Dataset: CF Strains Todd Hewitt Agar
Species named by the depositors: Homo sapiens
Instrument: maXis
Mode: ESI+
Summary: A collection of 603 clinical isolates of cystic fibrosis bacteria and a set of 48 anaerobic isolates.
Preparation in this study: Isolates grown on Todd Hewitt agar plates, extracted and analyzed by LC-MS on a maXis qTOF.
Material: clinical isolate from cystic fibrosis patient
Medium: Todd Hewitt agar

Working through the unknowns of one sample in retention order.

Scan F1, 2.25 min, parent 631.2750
	129.100 / 139
	166.050 / 290 (C8H8NO3+)
	169.094 / 143
	187.104 / 152
	188.082 / 152 (C10H10N3O+)
	199.108 / 268 (C9H15N2O3+)
	201.122 / 103 (C9H17N2O3+)
	204.107 / 104 (C6H14N5O3+)
	209.122 / 189
	240.130 / 158 (C6H18N5O5+)
	244.126 / 137 (C5H18N5O6+)
	263.105 / 999
	263.148 / 121
	264.107 / 185
	338.667 / 104
	351.169 / 108 (C13H27N4O5S+)
	352.170 / 114
	369.179 / 189
	392.076 / 103 (C13H18N3O9S+)
	466.226 / 163
	567.261 / 139
	631.274 / 585 (C26H43N6O10S+ precursor)
Result: Best ion formula, uncertain: C26H43N6O10S+. This scan alone may not settle the call.
Ranked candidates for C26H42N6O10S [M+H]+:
  CS(=O)CCC(NC(=O)C1CCCN1C(=O)C(CCC(=O)O)NC(=O)C(CCCCN)NC(=O)C1CCC(=O)N1)C(=O)O (in silico): 0.12
  other: 0.88

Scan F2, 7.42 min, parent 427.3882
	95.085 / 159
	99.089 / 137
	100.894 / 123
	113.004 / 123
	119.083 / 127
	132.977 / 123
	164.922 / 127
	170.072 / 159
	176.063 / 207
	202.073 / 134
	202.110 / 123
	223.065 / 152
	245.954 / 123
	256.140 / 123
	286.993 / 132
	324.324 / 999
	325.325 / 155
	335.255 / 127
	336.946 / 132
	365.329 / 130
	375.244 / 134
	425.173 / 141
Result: Best ion formula, uncertain: C25H51N2O3+.

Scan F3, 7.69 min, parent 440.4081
	83.086 / 75 (C6H11+)
	95.085 / 85 (C7H11+)
	102.092 / 85 (C5H12NO+)
	119.085 / 80 (C9H11+)
	128.107 / 70 (C7H14NO+)
	140.065 / 89
	146.116 / 88 (C7H16NO2+)
	153.134 / 70
	175.031 / 77
	184.171 / 127
	189.091 / 77
	202.981 / 73
	239.986 / 86
	260.748 / 72
	283.263 / 315 (C18H35O2+)
	284.269 / 112
	300.289 / 99 (C18H38NO2+)
	302.192 / 89
	340.319 / 999 (C21H42NO2+)
	341.327 / 91
	422.398 / 71 (C27H52NO2+ loss of H2O)
	440.407 / 229 (C27H54NO3+ precursor)
Result: Best ion formula, uncertain: C27H54NO3+.

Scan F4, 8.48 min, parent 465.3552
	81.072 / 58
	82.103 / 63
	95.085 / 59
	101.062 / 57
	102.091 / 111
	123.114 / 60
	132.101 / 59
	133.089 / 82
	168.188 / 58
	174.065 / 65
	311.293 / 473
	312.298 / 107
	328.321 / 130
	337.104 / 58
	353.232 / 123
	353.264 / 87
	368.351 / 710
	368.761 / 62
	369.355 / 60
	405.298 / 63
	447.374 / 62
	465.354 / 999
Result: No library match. No formula scored well. Fragments with one fitting formula: 95.085 C7H11+.

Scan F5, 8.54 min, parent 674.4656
	107.047 / 88
	209.225 / 81 (C15H29+)
	211.818 / 86
	219.174 / 136 (C15H23O+)
	267.120 / 466 (C14H19O5+)
	267.161 / 92
	268.126 / 196
	323.185 / 999 (C18H27O5+)
	324.186 / 196
	325.190 / 105
	415.177 / 335
	416.178 / 107
	433.182 / 326 (C23H29O8+)
	471.240 / 341
	489.244 / 157 (C27H37O8+)
	490.249 / 130
	501.182 / 81
	527.297 / 420
	528.304 / 130
	545.307 / 168 (C31H45O8+)
	546.313 / 93
	577.518 / 102
Result: Best ion formula, uncertain: C39H64NO8+. This ion alone may not settle the call.

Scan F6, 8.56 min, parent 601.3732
	107.065 / 145
	108.055 / 133
	144.181 / 127
	149.060 / 253 (C9H9O2+)
	163.112 / 221 (C11H15O+)
	205.125 / 285
	219.172 / 519 (C15H23O+)
	267.124 / 778
	267.231 / 169 (C17H31O2+)
	268.126 / 302
	269.138 / 133 (C14H21O5+)
	285.252 / 135
	291.215 / 143 (C15H31O5+)
	323.184 / 999 (C18H27O5+)
	324.190 / 225
	351.301 / 141 (C26H39+)
	415.173 / 364 (C23H27O7+)
	416.167 / 187
	465.349 / 149
	471.225 / 235
	472.239 / 167
	527.296 / 173 (C31H43O7+ loss of C4H10O)
Result: Best ion formula, uncertain: C35H53O8+.

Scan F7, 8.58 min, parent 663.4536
	115.095 / 115
	137.012 / 117
	163.109 / 113
	267.127 / 182
	268.125 / 131
	274.191 / 144
	294.273 / 121
	323.185 / 156
	325.200 / 115
	331.296 / 119 (C23H39O+)
	369.169 / 138
	381.263 / 127
	389.824 / 131
	439.199 / 144 (C26H32O4P+)
	495.266 / 999 (C30H40O4P+)
	496.273 / 301
	525.416 / 131
	551.330 / 876 (C34H48O4P+)
	552.334 / 174
	607.390 / 241 (C38H56O4P+ loss of C4H8)
	608.395 / 154
	663.455 / 172 (C42H64O4P+ precursor)
Result: Ion C42H64O4P+, likely [M+H]+ of C42H63O4P; structure open. Class: Organic phosphoric acids and derivatives.
Ranked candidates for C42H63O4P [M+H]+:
  Tris(2,4-di-tert-butylphenyl)phosphate, CC(C)(C)c1ccc(OP(=O)(Oc2ccc(C(C)(C)C)cc2C(C)(C)C)Oc2ccc(C(C)(C)C)cc2C(C)(C)C)c(C(C)(C)C)c1: 0.43
  tris(2,6-ditert-butylphenyl) phosphate, CC(C)(C)c1cccc(C(C)(C)C)c1OP(=O)(Oc1c(C(C)(C)C)cccc1C(C)(C)C)Oc1c(C(C)(C)C)cccc1C(C)(C)C: 0.09
  tris(2,5-ditert-butylphenyl) phosphate, CC(C)(C)c1ccc(C(C)(C)C)c(OP(=O)(Oc2cc(C(C)(C)C)ccc2C(C)(C)C)Oc2cc(C(C)(C)C)ccc2C(C)(C)C)c1: 0.06
  tris(2,3-ditert-butylphenyl) phosphate, CC(C)(C)c1cccc(OP(=O)(Oc2cccc(C(C)(C)C)c2C(C)(C)C)Oc2cccc(C(C)(C)C)c2C(C)(C)C)c1C(C)(C)C: 0.04
  other: 0.38

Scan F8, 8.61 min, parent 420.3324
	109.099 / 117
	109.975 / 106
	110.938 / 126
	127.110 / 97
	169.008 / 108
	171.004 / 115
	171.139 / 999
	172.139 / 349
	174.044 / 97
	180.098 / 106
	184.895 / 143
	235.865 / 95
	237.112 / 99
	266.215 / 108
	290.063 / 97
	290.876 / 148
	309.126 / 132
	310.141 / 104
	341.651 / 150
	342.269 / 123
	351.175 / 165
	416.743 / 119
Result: Best ion formula, uncertain: C22H46NO6+. Some main peaks are unassigned, so the spectrum may be mixed.

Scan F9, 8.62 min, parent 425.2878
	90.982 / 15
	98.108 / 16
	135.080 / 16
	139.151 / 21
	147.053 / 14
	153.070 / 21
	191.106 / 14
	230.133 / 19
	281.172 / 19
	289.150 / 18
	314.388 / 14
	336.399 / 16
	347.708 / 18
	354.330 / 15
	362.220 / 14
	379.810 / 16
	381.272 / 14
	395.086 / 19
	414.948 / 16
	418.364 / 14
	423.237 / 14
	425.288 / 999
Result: Best ion formula, uncertain: C22H42NaO6+. This scan alone may not settle the call.

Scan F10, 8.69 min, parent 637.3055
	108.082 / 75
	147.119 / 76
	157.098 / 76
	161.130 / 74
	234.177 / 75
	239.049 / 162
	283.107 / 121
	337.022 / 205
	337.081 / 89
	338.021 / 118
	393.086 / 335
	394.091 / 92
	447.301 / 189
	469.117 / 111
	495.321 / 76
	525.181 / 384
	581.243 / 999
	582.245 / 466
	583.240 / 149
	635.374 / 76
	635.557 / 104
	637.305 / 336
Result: Best ion formula, uncertain: C23H46N6NaO13+. This scan alone may not settle the call.

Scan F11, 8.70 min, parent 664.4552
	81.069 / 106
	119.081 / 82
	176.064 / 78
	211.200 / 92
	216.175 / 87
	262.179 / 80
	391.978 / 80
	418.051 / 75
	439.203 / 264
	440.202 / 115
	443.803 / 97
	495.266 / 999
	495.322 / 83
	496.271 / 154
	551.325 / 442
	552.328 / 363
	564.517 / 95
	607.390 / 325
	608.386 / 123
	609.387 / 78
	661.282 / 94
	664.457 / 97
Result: Best ion formula, uncertain: C42H64O4P+. The selected precursor is its M+1 isotope peak.

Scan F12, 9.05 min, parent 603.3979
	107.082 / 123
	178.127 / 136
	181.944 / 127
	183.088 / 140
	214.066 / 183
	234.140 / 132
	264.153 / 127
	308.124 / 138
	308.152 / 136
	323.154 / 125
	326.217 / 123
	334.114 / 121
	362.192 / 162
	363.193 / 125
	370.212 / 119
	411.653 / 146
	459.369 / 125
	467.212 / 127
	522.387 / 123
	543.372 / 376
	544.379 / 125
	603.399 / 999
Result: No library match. No formula scored well. Mass differences fit C2H4O2 to 543.372.

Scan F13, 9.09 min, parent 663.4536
	207.080 / 70 (C15H11O+)
	302.214 / 71
	319.210 / 72
	327.089 / 82
	339.285 / 73
	439.137 / 94
	439.201 / 431 (C26H32O4P+)
	439.316 / 97
	440.199 / 278
	491.593 / 77
	495.267 / 999 (C30H40O4P+)
	495.354 / 116 (C29H52O4P+)
	496.267 / 461
	497.273 / 88
	551.329 / 663 (C34H48O4P+)
	552.334 / 223
	603.545 / 70
	607.392 / 419 (C38H56O4P+ loss of C4H8)
	607.463 / 71
	608.394 / 172
	609.389 / 96
	663.449 / 124 (C42H64O4P+ precursor)
Result: [M+H]+ of C42H63O4P; best candidate, uncertain: Tris(2,4-di-tert-butylphenyl)phosphate, CC(C)(C)c1ccc(OP(=O)(Oc2ccc(C(C)(C)C)cc2C(C)(C)C)Oc2ccc(C(C)(C)C)cc2C(C)(C)C)c(C(C)(C)C)c1. Class: Organic phosphoric acids and derivatives.
Ranked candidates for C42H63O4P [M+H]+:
  Tris(2,4-di-tert-butylphenyl)phosphate, CC(C)(C)c1ccc(OP(=O)(Oc2ccc(C(C)(C)C)cc2C(C)(C)C)Oc2ccc(C(C)(C)C)cc2C(C)(C)C)c(C(C)(C)C)c1: 0.56
  other: 0.44

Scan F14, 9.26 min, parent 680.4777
	89.064 / 126
	100.085 / 139
	111.083 / 117
	176.108 / 139
	249.189 / 137
	291.277 / 115
	325.280 / 170
	494.790 / 120
	495.269 / 405
	496.324 / 165
	551.328 / 866 (C34H48O4P+)
	552.339 / 328
	576.506 / 141
	607.390 / 999 (C38H56O4P+ loss of C4H11N)
	607.464 / 168
	608.394 / 394
	609.400 / 200 (C38H58O4P+ loss of C4H9N)
	663.450 / 712 (C42H64O4P+ loss of NH3)
	664.456 / 348
	677.408 / 185
	677.420 / 117
	678.409 / 155
Result: [M+NH4]+ of C42H63O4P; best candidate, uncertain: Tris(2,4-di-tert-butylphenyl)phosphate, CC(C)(C)c1ccc(OP(=O)(Oc2ccc(C(C)(C)C)cc2C(C)(C)C)Oc2ccc(C(C)(C)C)cc2C(C)(C)C)c(C(C)(C)C)c1.
Ranked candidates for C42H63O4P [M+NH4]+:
  Tris(2,4-di-tert-butylphenyl)phosphate, CC(C)(C)c1ccc(OP(=O)(Oc2ccc(C(C)(C)C)cc2C(C)(C)C)Oc2ccc(C(C)(C)C)cc2C(C)(C)C)c(C(C)(C)C)c1: 0.60
  other: 0.40

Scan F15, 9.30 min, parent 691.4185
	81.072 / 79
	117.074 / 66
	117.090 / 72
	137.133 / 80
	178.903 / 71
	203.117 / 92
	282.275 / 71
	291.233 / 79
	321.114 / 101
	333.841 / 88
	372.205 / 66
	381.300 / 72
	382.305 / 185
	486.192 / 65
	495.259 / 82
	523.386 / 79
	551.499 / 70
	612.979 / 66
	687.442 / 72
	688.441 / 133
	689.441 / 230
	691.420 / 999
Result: Composition C40H60NaO8+; not identified further. This ion alone may not settle the call.
